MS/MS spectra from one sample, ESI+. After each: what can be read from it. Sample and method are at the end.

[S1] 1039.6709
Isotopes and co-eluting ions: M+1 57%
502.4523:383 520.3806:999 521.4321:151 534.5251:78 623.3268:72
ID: Best ion formula, uncertain: C52H101N2O14P2+. This ion alone may not settle the call. Much of the strong signal is not assigned to this ion. RT = 83.2 min Collision energy 35.

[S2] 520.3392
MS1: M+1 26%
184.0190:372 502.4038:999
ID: Best ion formula, uncertain: C26H51NO7P+. A better scan would help confirm this. Much of the strong signal is not assigned to this ion. RT = 83.8 min Collision energy 35.

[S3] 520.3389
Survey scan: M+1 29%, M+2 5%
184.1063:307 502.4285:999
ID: Best ion formula, uncertain: C26H51NO7P+. A better scan would help confirm this. Much of the strong signal is not assigned to this ion. RT = 83.3 min Collision energy 35.

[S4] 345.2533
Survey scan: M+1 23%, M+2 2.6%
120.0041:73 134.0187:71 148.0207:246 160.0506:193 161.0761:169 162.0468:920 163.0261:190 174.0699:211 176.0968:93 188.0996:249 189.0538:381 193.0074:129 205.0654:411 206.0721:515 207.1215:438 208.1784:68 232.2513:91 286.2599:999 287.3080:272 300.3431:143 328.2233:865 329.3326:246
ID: Best ion formula, uncertain: C21H33N2O2+. Much of the strong signal is not assigned to this ion. RT = 84.6 min Collision energy 35.

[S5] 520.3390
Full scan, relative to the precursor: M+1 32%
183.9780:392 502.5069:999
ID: Best ion formula, uncertain: C26H51NO7P+. A better scan would help confirm this. Much of the strong signal is not assigned to this ion. RT = 83.9 min Collision energy 35.

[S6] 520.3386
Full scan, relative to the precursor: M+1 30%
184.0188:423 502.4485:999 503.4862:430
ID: Best ion formula, uncertain: C26H51NO7P+. A better scan would help confirm this. Much of the strong signal is not assigned to this ion. RT = 82.9 min Collision energy 35.

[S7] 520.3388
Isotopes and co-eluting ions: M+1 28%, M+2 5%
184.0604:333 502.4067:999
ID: Best ion formula, uncertain: C26H51NO7P+. A better scan would help confirm this. Much of the strong signal is not assigned to this ion. RT = 83.4 min Collision energy 35.

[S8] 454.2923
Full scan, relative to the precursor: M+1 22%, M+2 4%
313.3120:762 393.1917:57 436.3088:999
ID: Best ion formula, uncertain: C21H45NO7P+. Much of the strong signal is not assigned to this ion. RT = 83.6 min Collision energy 35.

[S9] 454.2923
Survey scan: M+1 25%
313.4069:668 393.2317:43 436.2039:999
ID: Best ion formula, uncertain: C21H45NO7P+. Much of the strong signal is not assigned to this ion. RT = 83.5 min Collision energy 35.

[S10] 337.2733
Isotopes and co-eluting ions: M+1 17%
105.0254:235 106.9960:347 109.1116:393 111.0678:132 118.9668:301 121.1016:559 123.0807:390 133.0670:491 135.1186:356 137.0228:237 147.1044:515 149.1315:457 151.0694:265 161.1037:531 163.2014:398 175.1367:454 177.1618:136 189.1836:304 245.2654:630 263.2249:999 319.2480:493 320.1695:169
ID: Best ion formula, uncertain: C21H37O3+. A better scan would help confirm this. Much of the strong signal is not assigned to this ion. RT = 83.8 min Collision energy 35.

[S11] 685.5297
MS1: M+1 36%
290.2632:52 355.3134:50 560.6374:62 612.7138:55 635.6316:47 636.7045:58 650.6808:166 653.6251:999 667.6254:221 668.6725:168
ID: Likely inorganic or metal-containing ion. (p = 0.65). RT = 82.9 min Collision energy 35.

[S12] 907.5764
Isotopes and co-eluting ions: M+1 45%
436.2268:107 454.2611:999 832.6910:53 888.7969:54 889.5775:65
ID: A weak lead: LPE 16:0, C21H44NO7P, [2M+H]+. This ion alone may not settle the call. (p = 0.57). RT = 83.7 min Collision energy 35.

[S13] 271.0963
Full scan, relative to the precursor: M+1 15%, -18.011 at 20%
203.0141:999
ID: Best ion formula, uncertain: C16H15O4+. A better scan would help confirm this. Much of the strong signal is not assigned to this ion. RT = 82.4 min Collision energy 35.

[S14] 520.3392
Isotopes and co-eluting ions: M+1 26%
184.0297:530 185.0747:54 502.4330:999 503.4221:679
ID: Best ion formula, uncertain: C26H51NO7P+. A better scan would help confirm this. Much of the strong signal is not assigned to this ion. RT = 83.8 min Collision energy 35.

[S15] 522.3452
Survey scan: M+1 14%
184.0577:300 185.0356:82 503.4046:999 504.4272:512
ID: Best ion formula, uncertain: C26H51NO7P+. What was isolated is the M+2 isotope of that ion. RT = 83.1 min Collision energy 35.

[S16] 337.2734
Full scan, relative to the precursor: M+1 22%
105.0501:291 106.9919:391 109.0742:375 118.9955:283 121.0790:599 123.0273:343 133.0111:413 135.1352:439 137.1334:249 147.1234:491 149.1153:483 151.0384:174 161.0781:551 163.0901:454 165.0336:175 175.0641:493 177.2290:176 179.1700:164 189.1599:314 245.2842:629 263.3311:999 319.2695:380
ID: Best ion formula, uncertain: C21H37O3+. A better scan would help confirm this. Much of the strong signal is not assigned to this ion. RT = 84.2 min Collision energy 35.

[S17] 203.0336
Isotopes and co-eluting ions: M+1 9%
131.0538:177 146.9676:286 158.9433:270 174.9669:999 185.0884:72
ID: Likely inorganic or metal-containing ion. (p = 0.65). RT = 82.5 min Collision energy 35.

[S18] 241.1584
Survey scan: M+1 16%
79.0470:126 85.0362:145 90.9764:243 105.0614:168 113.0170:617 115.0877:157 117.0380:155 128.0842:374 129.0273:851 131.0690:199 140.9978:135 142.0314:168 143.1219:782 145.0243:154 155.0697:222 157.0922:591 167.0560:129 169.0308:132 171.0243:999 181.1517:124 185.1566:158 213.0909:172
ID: No confident formula. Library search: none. RT = 83.2 min Collision energy 35.

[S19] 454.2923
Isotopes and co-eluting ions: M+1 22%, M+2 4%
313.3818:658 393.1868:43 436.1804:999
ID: Best ion formula, uncertain: C21H45NO7P+. A better scan would help confirm this. Much of the strong signal is not assigned to this ion. RT = 84.0 min Collision energy 35.

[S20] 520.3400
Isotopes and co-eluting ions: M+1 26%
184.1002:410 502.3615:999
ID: Best ion formula, uncertain: C26H51NO7P+. A better scan would help confirm this. Much of the strong signal is not assigned to this ion. RT = 84.4 min Collision energy 35.

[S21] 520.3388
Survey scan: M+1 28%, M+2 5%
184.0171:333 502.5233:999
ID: Best ion formula, uncertain: C26H51NO7P+. A better scan would help confirm this. Much of the strong signal is not assigned to this ion. RT = 83.3 min Collision energy 35.

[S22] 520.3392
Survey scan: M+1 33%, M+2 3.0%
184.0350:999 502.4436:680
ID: Best ion formula, uncertain: C26H51NO7P+. A better scan would help confirm this. RT = 82.4 min Collision energy 35.

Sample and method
Listed for the study as a whole: Petroselinum crispum, blank sample
Instrument: LTQ-FT (Thermo Fisher Scientific)
Run details: cultivar: Paramount; treatment: cultivation shelf grown; tissue: root; organism: Petroselinum crispum
Data set: LC-MS analysis of parsley
